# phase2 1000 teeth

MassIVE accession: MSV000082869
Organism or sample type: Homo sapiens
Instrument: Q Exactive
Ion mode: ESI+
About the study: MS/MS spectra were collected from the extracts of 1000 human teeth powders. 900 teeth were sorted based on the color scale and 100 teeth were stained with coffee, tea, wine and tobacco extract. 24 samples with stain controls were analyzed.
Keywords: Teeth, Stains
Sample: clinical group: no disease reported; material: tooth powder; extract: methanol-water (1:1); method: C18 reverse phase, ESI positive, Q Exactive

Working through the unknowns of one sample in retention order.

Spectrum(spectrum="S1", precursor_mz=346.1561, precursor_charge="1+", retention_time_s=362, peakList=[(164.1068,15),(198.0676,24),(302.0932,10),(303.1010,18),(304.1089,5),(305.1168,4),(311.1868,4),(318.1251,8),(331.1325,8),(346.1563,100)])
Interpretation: Ion C20H25ClNO2+, likely [M+H]+ of C20H24ClNO2; structure open. Confidence 0.81.
Peak formulas, by exact mass: m/z 164.1068 C10H14NO+; m/z 198.0676 C10H13ClNO+; m/z 302.0932 C17H17ClNO2+; m/z 303.1010 C17H18ClNO2+•; m/z 304.1089 C17H19ClNO2+; m/z 305.1168 C17H20ClNO2+•; m/z 311.1868 C20H25NO2+•; m/z 318.1251 C18H21ClNO2+; m/z 331.1325 C19H22ClNO2+•; m/z 346.1563 C20H25ClNO2+ (precursor)
Structure candidates for C20H24ClNO2 [M+H]+, most likely first: CC1=CC(=O)C(C(C)C)=CC1=Nc1cc(C(C)C)c(O)c(Cl)c1C (in silico), p=0.11; something else, p=0.89

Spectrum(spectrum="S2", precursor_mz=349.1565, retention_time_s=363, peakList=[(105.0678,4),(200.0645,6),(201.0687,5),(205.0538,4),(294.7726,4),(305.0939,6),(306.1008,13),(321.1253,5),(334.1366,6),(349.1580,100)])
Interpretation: Tentative composition C19H18FN6+. Confidence 0.51.
Peak formulas, by exact mass: m/z 305.0939 C16H10FN6+; m/z 306.1008 C16H11FN6+•; m/z 321.1253 C17H14FN6+; m/z 349.1580 C19H18FN6+ (precursor)
Structure candidates for C19H17FN6 [M+H]+, most likely first: CCn1c(-c2cc(F)cc(C#N)c2)cc2c3c(ncn3C)c(NC)nc21, p=0.12; [C-]#[N+]c1cc(F)cc(-c2cc3c4c(ncn4C)c(NC)nc3n2CC)c1, p=0.03; something else, p=0.85

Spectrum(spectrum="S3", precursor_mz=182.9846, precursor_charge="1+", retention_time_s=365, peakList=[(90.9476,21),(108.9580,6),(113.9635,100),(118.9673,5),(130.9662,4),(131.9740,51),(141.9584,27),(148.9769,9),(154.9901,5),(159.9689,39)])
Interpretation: Reads as inorganic or metal-containing ion. Confidence 0.80.

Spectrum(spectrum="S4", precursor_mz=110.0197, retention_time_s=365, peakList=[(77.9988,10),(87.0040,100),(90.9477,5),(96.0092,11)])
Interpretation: Likely magnesium adduct ion: MgC2H4N3O+. Confidence 0.92.

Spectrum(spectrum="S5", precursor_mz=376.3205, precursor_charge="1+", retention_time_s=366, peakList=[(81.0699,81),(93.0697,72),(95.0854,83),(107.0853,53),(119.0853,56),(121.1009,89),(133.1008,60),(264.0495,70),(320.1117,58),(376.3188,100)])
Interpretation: A weak lead: NAE 22:4, C24H41NO2, [M+H]+. Confidence 0.56.
Peak formulas, by exact mass: m/z 81.0699 C6H9+; m/z 93.0697 C7H9+; m/z 95.0854 C7H11+; m/z 107.0853 C8H11+; m/z 119.0853 C9H11+; m/z 121.1009 C9H13+; m/z 133.1008 C10H13+; m/z 376.3188 C24H42NO2+ (precursor)

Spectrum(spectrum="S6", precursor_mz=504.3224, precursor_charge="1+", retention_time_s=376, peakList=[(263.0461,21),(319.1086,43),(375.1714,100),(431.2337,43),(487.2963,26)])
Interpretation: Tentatively CC(C)(C)c1cc2c(c(C(C)(C)C)c1)OP(=O)(O)Oc1c(cc(C(C)(C)C)cc1C(C)(C)C)C2 (C29H43O4P, [M+NH4]+). Confidence 0.63.
Peak formulas, by exact mass: m/z 263.0461 C13H12O4P+; m/z 319.1086 C17H20O4P+; m/z 375.1714 C21H28O4P+; m/z 431.2337 C25H36O4P+; m/z 487.2963 C29H44O4P+
Structure candidates for C29H43O4P [M+NH4]+, most likely first: CC(C)(C)c1cc2c(c(C(C)(C)C)c1)OP(=O)(O)Oc1c(cc(C(C)(C)C)cc1C(C)(C)C)C2, p=0.63; something else, p=0.37

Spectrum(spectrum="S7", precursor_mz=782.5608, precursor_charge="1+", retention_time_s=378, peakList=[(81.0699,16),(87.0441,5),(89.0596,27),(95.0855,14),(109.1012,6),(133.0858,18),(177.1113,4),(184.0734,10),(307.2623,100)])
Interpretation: Ion C40H80NO13+, likely [M+NH4]+ of C40H76O13; structure open. Confidence 0.80.
Peak formulas, by exact mass: m/z 81.0699 C6H9+; m/z 87.0441 C4H7O2+; m/z 89.0596 C4H9O2+; m/z 95.0855 C7H11+; m/z 109.1012 C8H13+; m/z 133.0858 C6H13O3+; m/z 177.1113 C8H17O4+; m/z 307.2623 C20H35O2+
Structure candidates for C40H76O13 [M+NH4]+, most likely first: CCCCCC=CCC=CCCCCCCCC(=O)OCCOCCOCCOCCOCCOCCOCCOCCOCCOCCOCCO (in silico), p=0.20; something else, p=0.80

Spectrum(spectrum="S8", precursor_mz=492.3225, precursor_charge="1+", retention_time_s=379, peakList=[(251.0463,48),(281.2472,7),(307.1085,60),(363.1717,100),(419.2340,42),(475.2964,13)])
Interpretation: Tentatively bis(2,4-ditert-butylphenyl) hydrogen phosphate, CC(C)(C)c1ccc(OP(=O)(O)Oc2ccc(C(C)(C)C)cc2C(C)(C)C)c(C(C)(C)C)c1 (C28H43O4P, [M+NH4]+). Likely class: Organic phosphoric acids and derivatives. Confidence 0.64.
Peak formulas, by exact mass: m/z 251.0463 C12H12O4P+; m/z 307.1085 C16H20O4P+; m/z 363.1717 C20H28O4P+; m/z 419.2340 C24H36O4P+; m/z 475.2964 C28H44O4P+
Structure candidates for C28H43O4P [M+NH4]+, most likely first: bis(2,4-ditert-butylphenyl) hydrogen phosphate, CC(C)(C)c1ccc(OP(=O)(O)Oc2ccc(C(C)(C)C)cc2C(C)(C)C)c(C(C)(C)C)c1, p=0.64; bis(2,6-ditert-butylphenyl) hydrogen phosphate, CC(C)(C)c1cccc(C(C)(C)C)c1OP(=O)(O)Oc1c(C(C)(C)C)cccc1C(C)(C)C, p=0.04; bis(3,5-ditert-butylphenyl) hydrogen phosphate, CC(C)(C)c1cc(OP(=O)(O)Oc2cc(C(C)(C)C)cc(C(C)(C)C)c2)cc(C(C)(C)C)c1, p=0.03; something else, p=0.29
